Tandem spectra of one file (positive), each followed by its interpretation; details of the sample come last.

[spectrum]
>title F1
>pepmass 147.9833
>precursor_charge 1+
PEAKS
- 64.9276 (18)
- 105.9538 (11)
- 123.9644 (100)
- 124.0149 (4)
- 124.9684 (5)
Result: Likely inorganic or metal-containing ion. Estimated probability 0.80. RT 2.1 min.

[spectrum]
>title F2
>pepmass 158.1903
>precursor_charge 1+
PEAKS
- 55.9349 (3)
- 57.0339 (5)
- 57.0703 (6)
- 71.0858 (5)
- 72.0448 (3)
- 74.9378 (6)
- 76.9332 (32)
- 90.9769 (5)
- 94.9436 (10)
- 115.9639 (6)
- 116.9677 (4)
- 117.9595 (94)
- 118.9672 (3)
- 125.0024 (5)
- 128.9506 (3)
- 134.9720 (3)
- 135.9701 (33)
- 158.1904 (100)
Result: Tentative composition C10H24N+. Some main peaks are unassigned, so the spectrum may be mixed. RT 2.1 min.

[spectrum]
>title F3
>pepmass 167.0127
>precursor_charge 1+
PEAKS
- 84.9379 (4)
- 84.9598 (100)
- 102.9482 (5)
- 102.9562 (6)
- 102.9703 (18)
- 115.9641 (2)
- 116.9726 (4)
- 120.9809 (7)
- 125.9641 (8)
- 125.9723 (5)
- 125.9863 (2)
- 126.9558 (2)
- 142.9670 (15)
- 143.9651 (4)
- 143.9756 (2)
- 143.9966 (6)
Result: Likely inorganic or metal-containing ion. Estimated probability 0.80. RT 2.1 min.

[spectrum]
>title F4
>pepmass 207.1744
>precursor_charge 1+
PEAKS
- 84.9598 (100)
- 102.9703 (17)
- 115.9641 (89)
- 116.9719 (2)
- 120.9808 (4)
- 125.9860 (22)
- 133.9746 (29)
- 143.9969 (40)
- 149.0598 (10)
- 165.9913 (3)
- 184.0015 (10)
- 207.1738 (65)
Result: Tentative composition C14H23O+. The call may need more than this one scan. Some main peaks are unassigned, so the spectrum may be mixed. RT 2.1 min.

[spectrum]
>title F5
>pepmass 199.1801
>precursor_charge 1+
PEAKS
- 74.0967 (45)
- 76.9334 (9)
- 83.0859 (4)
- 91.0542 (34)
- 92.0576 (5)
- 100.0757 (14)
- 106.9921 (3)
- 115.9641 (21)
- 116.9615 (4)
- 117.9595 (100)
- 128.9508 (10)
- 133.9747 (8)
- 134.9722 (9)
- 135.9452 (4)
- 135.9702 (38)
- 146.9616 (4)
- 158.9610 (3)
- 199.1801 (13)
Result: Tentative composition C11H23N2O+. Some main peaks are unassigned, so the spectrum may be mixed. RT 2.1 min.

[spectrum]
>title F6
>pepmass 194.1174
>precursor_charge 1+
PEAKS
- 58.0656 (18) [C3H8N+]
- 70.9423 (3)
- 71.9406 (4)
- 71.9523 (4)
- 107.0492 (4) [C7H7O+ (C4H9NO lost)]
- 109.9588 (5)
- 111.9684 (12)
- 112.9667 (22)
- 129.9789 (7)
- 130.9667 (3)
- 130.9775 (10)
- 130.9877 (2)
- 135.0441 (56) [C8H7O2+ (C3H9N lost)]
- 136.0481 (1)
- 138.0662 (8)
- 148.9774 (5)
- 149.0597 (2) [C9H9O2+ (C2H7N lost)]
- 194.1176 (100) [precursor]
Result: C11H16NO2+; most likely C11H16NO2 as [M]+. No structure assigned. Estimated probability 0.74. RT 2.1 min.
Possible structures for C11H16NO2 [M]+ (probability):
  0.32 (4-carboxyphenyl)methyl-trimethylazanium, C[N+](C)(C)Cc1ccc(C(=O)O)cc1
  0.68 other

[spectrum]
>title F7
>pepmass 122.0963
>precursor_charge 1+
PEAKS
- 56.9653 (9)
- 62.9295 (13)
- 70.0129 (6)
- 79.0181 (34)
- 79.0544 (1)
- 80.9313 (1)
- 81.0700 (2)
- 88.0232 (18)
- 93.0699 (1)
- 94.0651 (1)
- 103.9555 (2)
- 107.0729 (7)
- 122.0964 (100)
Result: C8H12N+; most likely C8H11N as [M+H]+. No structure assigned. RT 2.1 min.

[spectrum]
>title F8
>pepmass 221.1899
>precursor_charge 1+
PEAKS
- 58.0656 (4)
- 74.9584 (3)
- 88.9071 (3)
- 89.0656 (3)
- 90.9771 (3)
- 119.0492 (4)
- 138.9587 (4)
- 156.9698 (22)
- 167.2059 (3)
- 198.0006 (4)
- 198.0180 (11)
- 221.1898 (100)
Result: Tentative composition C15H25O+. A better scan would help confirm this. RT 2.2 min.

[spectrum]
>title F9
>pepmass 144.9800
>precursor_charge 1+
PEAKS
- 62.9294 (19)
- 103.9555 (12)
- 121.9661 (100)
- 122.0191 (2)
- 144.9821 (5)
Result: Likely inorganic or metal-containing ion. A better scan would help confirm this. Estimated probability 0.78. RT 2.2 min.

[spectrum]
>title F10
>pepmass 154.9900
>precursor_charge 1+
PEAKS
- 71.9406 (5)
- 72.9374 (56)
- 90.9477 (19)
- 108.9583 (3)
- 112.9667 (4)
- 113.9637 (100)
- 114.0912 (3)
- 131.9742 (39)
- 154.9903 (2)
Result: Likely inorganic or metal-containing ion. Estimated probability 0.80. RT 2.2 min.

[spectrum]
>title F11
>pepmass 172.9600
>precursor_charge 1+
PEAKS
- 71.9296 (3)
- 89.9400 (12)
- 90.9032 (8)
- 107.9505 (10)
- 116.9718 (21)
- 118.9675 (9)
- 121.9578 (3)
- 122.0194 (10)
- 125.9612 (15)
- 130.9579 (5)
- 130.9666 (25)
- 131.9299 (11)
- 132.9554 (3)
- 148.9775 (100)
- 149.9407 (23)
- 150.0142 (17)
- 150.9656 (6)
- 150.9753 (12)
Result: Likely inorganic or metal-containing ion. Estimated probability 0.80. RT 2.2 min.

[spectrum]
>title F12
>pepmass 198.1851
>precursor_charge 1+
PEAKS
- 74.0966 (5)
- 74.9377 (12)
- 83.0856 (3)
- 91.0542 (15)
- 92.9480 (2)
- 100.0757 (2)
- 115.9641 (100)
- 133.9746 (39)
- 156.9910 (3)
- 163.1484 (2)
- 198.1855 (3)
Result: Ion formula C12H24NO+; adduct and structure open. A better scan would help confirm this. Some main peaks are unassigned, so the spectrum may be mixed. RT 2.2 min.

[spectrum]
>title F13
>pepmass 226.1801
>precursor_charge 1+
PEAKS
- 55.0547 (10) [C4H7+]
- 69.0703 (11) [C5H9+]
- 81.0700 (24) [C6H9+]
- 83.0856 (25) [C6H11+]
- 90.9766 (77)
- 95.0856 (21) [C7H11+]
- 97.1012 (16) [C7H13+]
- 100.0755 (12) [C5H10NO+]
- 107.0856 (17) [C8H11+]
- 115.9639 (6)
- 121.1012 (16) [C9H13+]
- 161.9696 (26)
- 163.1482 (24) [C12H19+ (CH5NO2 lost)]
- 173.1328 (10) [C13H17+ (2 H2O + NH3 lost)]
- 180.1746 (67) [C12H22N+ (CH2O2 lost)]
- 181.1592 (10) [C12H21O+ (CH3NO lost)]
- 208.1689 (9) [C13H22NO+ (H2O lost)]
- 226.1804 (100) [precursor]
Result: Tentative composition C13H24NO2+. Estimated probability 0.88. RT 2.2 min.

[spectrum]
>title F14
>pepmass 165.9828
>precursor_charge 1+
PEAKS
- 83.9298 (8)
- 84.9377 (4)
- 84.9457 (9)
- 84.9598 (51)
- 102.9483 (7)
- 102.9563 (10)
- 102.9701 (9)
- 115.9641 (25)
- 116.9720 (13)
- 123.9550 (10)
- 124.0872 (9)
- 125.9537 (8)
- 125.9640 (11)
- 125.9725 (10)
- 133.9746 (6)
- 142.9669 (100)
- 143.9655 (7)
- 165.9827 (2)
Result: Likely inorganic or metal-containing ion. Estimated probability 0.80. RT 2.2 min.

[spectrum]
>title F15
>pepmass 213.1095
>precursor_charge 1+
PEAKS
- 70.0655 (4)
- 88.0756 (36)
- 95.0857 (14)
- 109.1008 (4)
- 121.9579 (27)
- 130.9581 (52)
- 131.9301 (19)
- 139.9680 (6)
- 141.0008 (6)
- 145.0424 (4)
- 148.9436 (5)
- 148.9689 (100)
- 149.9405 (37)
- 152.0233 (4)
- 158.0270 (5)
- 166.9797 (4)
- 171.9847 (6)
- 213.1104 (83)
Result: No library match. No formula scored well. RT 2.2 min.

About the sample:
Acquired on: Q Exactive
Sample metadata: run type: blank
Title: ONR Primary - Rat - fecal
Accession: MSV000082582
